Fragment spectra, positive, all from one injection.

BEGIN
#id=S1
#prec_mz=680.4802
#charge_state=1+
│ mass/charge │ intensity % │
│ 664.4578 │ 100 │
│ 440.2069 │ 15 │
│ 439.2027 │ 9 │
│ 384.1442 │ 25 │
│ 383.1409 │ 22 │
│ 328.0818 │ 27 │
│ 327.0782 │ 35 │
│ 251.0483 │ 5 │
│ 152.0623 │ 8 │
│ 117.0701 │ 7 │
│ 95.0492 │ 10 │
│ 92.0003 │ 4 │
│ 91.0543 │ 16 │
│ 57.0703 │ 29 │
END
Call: Ion formula probably C42H67NO4P+. RT 52 s. CE 53.

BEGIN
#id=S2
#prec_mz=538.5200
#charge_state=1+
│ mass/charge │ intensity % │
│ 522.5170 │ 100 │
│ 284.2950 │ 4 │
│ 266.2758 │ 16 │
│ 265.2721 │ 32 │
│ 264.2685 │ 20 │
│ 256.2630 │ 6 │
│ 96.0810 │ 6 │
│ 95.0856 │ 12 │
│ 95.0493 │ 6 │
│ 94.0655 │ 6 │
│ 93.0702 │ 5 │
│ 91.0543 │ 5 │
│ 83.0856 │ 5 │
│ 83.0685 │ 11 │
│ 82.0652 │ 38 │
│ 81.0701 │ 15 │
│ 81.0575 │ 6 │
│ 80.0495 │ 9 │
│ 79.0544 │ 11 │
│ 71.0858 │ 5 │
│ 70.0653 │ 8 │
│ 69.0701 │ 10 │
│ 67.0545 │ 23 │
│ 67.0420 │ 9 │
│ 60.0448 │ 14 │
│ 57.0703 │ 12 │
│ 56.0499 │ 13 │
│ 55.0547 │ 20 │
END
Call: Composition C34H68NO3+; not identified further. Estimated probability 0.92. RT 56 s. CE 53.
Fragment ions: 284.2950 C18H38NO+ | 264.2685 C18H34N+ | 256.2630 C16H34NO+ | 96.0810 C6H10N+ | 95.0856 C7H11+ | 95.0493 C6H7O+ | 94.0655 C6H8N+ | 93.0702 C7H9+ | 91.0543 C7H7+ | 83.0856 C6H11+ | 82.0652 C5H8N+ | 81.0701 C6H9+ | 80.0495 C5H6N+ | 79.0544 C6H7+ | 71.0858 C5H11+ | 70.0653 C4H8N+ | 69.0701 C5H9+ | 67.0545 C5H7+ | 60.0448 C2H6NO+ | 57.0703 C4H9+ | 56.0499 C3H6N+ | 55.0547 C4H7+

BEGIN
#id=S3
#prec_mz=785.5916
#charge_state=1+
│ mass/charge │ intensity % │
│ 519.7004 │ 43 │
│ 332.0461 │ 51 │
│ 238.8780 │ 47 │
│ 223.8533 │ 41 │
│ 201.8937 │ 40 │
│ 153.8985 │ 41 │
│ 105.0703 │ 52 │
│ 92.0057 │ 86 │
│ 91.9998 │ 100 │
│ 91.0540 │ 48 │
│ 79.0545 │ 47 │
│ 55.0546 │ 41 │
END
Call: Ion formula probably C48H81O8+. This scan alone may not settle the call. Some main peaks are unassigned, so the spectrum may be mixed. RT 80 s. CE 53.

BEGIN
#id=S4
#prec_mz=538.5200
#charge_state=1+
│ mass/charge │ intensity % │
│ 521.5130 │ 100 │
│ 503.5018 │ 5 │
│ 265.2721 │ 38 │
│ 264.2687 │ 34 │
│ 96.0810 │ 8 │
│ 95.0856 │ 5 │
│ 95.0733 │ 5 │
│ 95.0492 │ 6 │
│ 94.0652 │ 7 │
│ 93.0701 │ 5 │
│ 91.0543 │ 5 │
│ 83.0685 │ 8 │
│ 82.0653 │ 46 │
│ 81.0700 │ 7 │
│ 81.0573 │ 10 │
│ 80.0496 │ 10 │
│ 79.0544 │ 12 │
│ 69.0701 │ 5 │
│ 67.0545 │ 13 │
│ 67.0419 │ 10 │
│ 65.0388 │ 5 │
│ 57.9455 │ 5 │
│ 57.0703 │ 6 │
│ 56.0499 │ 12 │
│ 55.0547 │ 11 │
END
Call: Composition C34H68NO3+; not identified further. Estimated probability 0.99. RT 56 s. CE 53.
Fragment ions: 264.2687 C18H34N+ | 96.0810 C6H10N+ | 95.0856 C7H11+ | 95.0492 C6H7O+ | 94.0652 C6H8N+ | 93.0701 C7H9+ | 91.0543 C7H7+ | 82.0653 C5H8N+ | 81.0700 C6H9+ | 80.0496 C5H6N+ | 79.0544 C6H7+ | 69.0701 C5H9+ | 67.0545 C5H7+ | 65.0388 C5H5+ | 57.0703 C4H9+ | 56.0499 C3H6N+ | 55.0547 C4H7+

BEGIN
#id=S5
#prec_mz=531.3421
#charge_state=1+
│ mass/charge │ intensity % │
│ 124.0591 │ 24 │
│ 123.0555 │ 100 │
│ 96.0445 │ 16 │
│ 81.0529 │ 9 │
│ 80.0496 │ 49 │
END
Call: By mass alone: 123.0555 C6H7N2O+, 96.0445 C5H6NO+, 80.0496 C5H6N+. RT 93 s. CE 53.

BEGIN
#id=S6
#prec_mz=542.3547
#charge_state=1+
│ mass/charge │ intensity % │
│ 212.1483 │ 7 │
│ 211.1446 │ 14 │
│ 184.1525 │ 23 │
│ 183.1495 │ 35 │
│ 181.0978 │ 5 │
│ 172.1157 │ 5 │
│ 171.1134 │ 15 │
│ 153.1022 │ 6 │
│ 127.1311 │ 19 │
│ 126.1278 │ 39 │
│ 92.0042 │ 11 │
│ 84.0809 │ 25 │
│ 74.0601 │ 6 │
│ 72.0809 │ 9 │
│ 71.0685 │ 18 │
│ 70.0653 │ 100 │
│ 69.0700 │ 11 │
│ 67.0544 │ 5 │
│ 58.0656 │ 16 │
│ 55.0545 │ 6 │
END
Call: Ion formula probably C26H48N5O7+. Estimated probability 0.75. RT 66 s. CE 53.
Fragment ions: 211.1446 C11H19N2O2+ | 183.1495 C10H19N2O+ | 181.0978 C9H13N2O2+ | 171.1134 C8H15N2O2+ | 153.1022 C8H13N2O+ | 126.1278 C8H16N+ | 84.0809 C5H10N+ | 74.0601 C3H8NO+ | 72.0809 C4H10N+ | 70.0653 C4H8N+ | 69.0700 C5H9+ | 67.0544 C5H7+ | 58.0656 C3H8N+ | 55.0545 C4H7+

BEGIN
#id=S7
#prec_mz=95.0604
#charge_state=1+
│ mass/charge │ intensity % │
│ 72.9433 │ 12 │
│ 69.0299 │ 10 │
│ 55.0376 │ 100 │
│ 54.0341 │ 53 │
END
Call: Ion formula probably C5H7N2+. Some main peaks are unassigned, so the spectrum may be mixed. RT 33 s. CE 53.

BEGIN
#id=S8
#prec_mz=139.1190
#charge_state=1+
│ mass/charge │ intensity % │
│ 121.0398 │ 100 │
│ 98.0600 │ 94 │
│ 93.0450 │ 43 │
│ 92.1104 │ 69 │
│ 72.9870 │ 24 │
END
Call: No confident match or formula. RT 39 s. CE 53.

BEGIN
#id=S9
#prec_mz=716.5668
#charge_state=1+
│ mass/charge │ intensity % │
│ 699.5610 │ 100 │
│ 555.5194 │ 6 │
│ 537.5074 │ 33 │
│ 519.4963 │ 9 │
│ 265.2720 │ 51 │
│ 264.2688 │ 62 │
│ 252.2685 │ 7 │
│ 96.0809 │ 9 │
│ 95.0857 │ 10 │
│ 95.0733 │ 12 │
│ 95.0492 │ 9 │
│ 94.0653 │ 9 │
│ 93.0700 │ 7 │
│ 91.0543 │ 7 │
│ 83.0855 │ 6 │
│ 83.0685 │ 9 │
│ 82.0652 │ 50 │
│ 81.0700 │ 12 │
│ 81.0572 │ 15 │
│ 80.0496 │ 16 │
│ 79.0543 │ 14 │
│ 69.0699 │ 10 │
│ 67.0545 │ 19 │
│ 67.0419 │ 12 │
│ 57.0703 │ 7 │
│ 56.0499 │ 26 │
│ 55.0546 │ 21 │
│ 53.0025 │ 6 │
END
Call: Ion formula probably C40H78NO9+. Estimated probability 0.84. RT 105 s. CE 53.
Fragment ions: 264.2688 C18H34N+ | 252.2685 C17H34N+ | 96.0809 C6H10N+ | 95.0857 C7H11+ | 95.0492 C6H7O+ | 94.0653 C6H8N+ | 93.0700 C7H9+ | 91.0543 C7H7+ | 83.0855 C6H11+ | 82.0652 C5H8N+ | 81.0700 C6H9+ | 80.0496 C5H6N+ | 79.0543 C6H7+ | 69.0699 C5H9+ | 67.0545 C5H7+ | 57.0703 C4H9+ | 56.0499 C3H6N+ | 55.0546 C4H7+ | 53.0025 C3HO+

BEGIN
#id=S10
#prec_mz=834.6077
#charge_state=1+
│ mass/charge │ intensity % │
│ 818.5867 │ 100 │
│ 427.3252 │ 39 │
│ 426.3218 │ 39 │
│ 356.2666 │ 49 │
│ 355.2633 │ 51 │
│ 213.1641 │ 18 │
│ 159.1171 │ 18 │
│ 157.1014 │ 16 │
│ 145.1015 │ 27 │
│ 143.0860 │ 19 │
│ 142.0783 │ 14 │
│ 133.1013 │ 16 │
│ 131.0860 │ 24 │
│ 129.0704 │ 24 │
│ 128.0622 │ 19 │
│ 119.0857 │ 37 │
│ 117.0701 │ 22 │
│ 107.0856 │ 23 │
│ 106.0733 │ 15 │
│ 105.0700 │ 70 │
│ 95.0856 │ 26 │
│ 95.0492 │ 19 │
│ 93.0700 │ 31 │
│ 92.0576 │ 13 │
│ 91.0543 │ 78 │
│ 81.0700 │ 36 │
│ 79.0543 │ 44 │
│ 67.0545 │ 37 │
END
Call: Composition C48H84NO10+; not identified further. This ion alone may not settle the call. Estimated probability 0.90. RT 92 s. CE 53.
Fragment ions: 426.3218 C24H44NO5+ | 355.2633 C24H35O2+ | 213.1641 C16H21+ | 159.1171 C12H15+ | 157.1014 C12H13+ | 145.1015 C11H13+ | 143.0860 C11H11+ | 142.0783 C11H10+• | 133.1013 C10H13+ | 131.0860 C10H11+ | 129.0704 C10H9+ | 128.0622 C10H8+• | 119.0857 C9H11+ | 117.0701 C9H9+ | 107.0856 C8H11+ | 105.0700 C8H9+ | 95.0856 C7H11+ | 95.0492 C6H7O+ | 93.0700 C7H9+ | 91.0543 C7H7+ | 81.0700 C6H9+ | 79.0543 C6H7+ | 67.0545 C5H7+

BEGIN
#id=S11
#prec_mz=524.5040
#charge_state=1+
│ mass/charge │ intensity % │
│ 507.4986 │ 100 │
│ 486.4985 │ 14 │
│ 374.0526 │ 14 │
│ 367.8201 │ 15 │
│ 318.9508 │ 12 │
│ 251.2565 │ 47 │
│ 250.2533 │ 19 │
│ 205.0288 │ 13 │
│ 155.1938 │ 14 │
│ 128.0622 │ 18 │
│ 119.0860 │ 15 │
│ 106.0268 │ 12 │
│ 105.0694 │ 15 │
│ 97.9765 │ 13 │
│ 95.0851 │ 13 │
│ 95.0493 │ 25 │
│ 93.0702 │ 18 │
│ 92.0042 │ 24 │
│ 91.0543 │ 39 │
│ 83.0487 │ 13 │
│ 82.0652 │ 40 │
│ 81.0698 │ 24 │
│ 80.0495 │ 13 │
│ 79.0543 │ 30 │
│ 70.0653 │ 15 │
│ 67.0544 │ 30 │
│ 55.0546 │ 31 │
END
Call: Ion formula probably C33H66NO3+. This scan alone may not settle the call. Estimated probability 0.82. RT 59 s. CE 53.
Fragment ions: 250.2533 C17H32N+ | 119.0860 C9H11+ | 105.0694 C8H9+ | 95.0851 C7H11+ | 95.0493 C6H7O+ | 93.0702 C7H9+ | 91.0543 C7H7+ | 83.0487 C5H7O+ | 82.0652 C5H8N+ | 81.0698 C6H9+ | 80.0495 C5H6N+ | 79.0543 C6H7+ | 70.0653 C4H8N+ | 67.0544 C5H7+ | 55.0546 C4H7+

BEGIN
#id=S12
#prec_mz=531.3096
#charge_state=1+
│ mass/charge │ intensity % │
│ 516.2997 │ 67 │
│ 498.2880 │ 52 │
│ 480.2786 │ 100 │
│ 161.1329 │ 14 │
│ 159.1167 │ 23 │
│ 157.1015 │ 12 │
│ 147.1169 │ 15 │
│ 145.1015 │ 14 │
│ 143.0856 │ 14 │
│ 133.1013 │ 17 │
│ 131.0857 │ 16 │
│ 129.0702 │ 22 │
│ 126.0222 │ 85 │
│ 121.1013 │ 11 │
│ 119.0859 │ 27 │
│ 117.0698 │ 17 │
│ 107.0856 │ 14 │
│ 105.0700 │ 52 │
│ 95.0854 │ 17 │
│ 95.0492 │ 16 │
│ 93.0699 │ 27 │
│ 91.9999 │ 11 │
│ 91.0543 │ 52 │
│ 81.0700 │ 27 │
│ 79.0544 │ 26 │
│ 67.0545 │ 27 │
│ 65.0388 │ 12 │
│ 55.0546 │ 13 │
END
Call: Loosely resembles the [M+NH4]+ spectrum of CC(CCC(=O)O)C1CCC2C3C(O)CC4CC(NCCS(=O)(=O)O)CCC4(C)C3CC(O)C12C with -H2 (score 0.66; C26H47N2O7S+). Formula candidates: C26H47N2O7S+ (score 0.71, explains 100%). If right, neutral C26H43NO7S, [M+NH4]+. Under C26H47N2O7S+: fragments: 161.1329 C12H17+, 159.1167 C12H15+, 157.1015 C12H13+, 147.1169 C11H15+, 145.1015 C11H13+, 143.0856 C11H11+, 133.1013 C10H13+, 131.0857 C10H11+, 129.0702 C10H9+, 126.0222 C2H8NO3S+, 121.1013 C9H13+, 119.0859 C9H11+, 117.0698 C9H9+, 107.0856 C8H11+, 105.0700 C8H9+, 95.0854 C7H11+, 95.0492 C6H7O+, 93.0699 C7H9+, 91.0543 C7H7+, 81.0700 C6H9+, 79.0544 C6H7+, 67.0545 C5H7+, 65.0388 C5H5+, 55.0546 C4H7+. RT 76 s. CE 53.

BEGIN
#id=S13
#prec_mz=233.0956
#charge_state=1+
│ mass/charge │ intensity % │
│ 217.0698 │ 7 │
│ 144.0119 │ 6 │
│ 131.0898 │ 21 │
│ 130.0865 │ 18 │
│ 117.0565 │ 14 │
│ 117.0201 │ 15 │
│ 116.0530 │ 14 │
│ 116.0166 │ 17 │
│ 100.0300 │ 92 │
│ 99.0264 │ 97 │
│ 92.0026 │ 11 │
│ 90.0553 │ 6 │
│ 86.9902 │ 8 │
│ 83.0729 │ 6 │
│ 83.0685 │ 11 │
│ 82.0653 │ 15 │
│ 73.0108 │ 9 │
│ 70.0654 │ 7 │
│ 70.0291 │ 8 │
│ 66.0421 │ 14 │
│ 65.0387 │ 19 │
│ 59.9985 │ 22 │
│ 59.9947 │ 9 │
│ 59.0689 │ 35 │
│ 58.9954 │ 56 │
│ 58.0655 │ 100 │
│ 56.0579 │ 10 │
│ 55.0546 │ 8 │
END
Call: Ion C9H17N2O3S+, likely [M+H]+ of C9H16N2O3S; structure open. This scan alone may not settle the call. Estimated probability 0.92. RT 59 s. CE 53.
Structure candidates for C9H16N2O3S [M+H]+, most likely first: 0.15 COC(=O)CNC(=O)C1CSC(C)(C)N1 | 0.12 CC(NC(=O)C1CSC(C)(C)N1)C(=O)O (in silico) | 0.73 other
Fragment ions: 144.0119 C5H6NO2S+ | 131.0898 C7H15S+ | 130.0865 C6H12NO2+ | 117.0565 C8H7N+• | 116.0530 C5H10NS+ | 116.0166 C4H6NOS+ | 99.0264 C5H7S+ | 90.0553 C3H8NO2+ | 86.9902 C3H3OS+ | 82.0653 C5H8N+ | 73.0108 C3H5S+ | 70.0654 C4H8N+ | 70.0291 C3H4NO+ | 65.0387 C5H5+ | 58.9954 C2H3S+ | 58.0655 C3H8N+ | 55.0546 C4H7+

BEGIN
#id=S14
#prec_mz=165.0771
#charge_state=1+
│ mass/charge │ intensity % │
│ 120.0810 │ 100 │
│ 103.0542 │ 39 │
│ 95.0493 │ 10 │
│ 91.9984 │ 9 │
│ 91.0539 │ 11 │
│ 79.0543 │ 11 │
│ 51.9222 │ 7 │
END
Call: Composition C7H9N4O+; not identified further. This scan alone may not settle the call. Some main peaks are unassigned, so the spectrum may be mixed. RT 30 s. CE 53.

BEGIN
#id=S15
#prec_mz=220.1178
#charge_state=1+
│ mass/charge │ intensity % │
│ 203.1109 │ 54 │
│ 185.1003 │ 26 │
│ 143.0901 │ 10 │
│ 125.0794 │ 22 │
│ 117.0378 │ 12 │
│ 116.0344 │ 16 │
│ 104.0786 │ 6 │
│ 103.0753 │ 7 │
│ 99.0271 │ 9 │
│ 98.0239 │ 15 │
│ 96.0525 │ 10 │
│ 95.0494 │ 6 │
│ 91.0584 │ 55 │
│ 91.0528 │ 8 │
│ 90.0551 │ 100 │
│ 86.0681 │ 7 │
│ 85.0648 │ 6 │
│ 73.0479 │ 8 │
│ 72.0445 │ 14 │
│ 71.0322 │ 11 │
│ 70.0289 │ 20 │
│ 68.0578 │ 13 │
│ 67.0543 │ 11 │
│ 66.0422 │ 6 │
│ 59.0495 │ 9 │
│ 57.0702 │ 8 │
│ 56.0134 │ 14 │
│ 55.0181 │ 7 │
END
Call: [M+H]+ of C9H17NO5, probably pantothenic acid, CC(C)(CO)C(O)C(=O)NCCC(=O)O. RT 102 s. CE 53.

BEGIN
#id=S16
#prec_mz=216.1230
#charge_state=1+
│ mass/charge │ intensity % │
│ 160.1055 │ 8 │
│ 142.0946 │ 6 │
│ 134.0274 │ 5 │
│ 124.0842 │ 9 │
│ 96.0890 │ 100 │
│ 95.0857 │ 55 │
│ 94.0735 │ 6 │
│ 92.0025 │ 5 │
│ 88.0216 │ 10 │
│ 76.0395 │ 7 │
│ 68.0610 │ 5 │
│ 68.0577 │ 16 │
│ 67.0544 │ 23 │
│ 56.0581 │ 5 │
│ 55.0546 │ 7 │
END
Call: Composition C10H18NO4+; not identified further. Some main peaks are unassigned, so the spectrum may be mixed. RT 86 s. CE 53.

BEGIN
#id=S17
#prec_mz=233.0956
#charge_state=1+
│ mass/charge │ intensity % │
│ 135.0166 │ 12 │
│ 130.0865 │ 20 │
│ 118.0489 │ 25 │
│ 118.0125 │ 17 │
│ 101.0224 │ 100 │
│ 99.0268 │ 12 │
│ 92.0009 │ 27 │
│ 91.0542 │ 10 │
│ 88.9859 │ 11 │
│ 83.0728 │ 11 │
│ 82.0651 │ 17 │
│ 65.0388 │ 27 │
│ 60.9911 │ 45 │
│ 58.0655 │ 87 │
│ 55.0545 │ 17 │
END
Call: Ion C9H17N2O3S+, likely [M+H]+ of C9H16N2O3S; structure open. This scan alone may not settle the call. Estimated probability 0.92. RT 59 s. CE 53.
Structure candidates for C9H16N2O3S [M+H]+, most likely first: 0.15 COC(=O)CNC(=O)C1CSC(C)(C)N1 | 0.12 CC(NC(=O)C1CSC(C)(C)N1)C(=O)O (in silico) | 0.73 other
Fragment ions: 130.0865 C6H12NO2+ | 99.0268 C5H7S+ | 92.0009 C4N2O+• | 91.0542 C7H7+ | 82.0651 C5H8N+ | 65.0388 C5H5+ | 58.0655 C3H8N+ | 55.0545 C4H7+

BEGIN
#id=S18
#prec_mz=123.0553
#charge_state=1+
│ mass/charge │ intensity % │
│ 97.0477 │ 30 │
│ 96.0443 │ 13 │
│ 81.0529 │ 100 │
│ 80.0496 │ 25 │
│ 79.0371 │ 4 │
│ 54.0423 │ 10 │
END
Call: Composition C6H7N2O+; not identified further. Some main peaks are unassigned, so the spectrum may be mixed. RT 72 s. CE 53.

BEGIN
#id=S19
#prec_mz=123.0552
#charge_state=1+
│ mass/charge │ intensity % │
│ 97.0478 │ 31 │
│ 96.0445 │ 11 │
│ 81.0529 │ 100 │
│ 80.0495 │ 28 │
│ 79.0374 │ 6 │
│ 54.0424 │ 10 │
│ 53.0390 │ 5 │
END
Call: Composition C6H7N2O+; not identified further. Some main peaks are unassigned, so the spectrum may be mixed. RT 95 s. CE 53.

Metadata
Organism or sample type: Mus musculus
Instrument: Thermo Q Exactive Orbitrap
Preparation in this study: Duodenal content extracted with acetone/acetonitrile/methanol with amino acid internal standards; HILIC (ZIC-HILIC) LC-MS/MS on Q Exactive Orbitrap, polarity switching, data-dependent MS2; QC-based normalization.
Material: duodenum intestinal content
Time: 4 h after injection
Dose: 3 µg per mouse
Treatment: intracerebroventricular leptin
This injection: sample source: Intestinal content
Dataset: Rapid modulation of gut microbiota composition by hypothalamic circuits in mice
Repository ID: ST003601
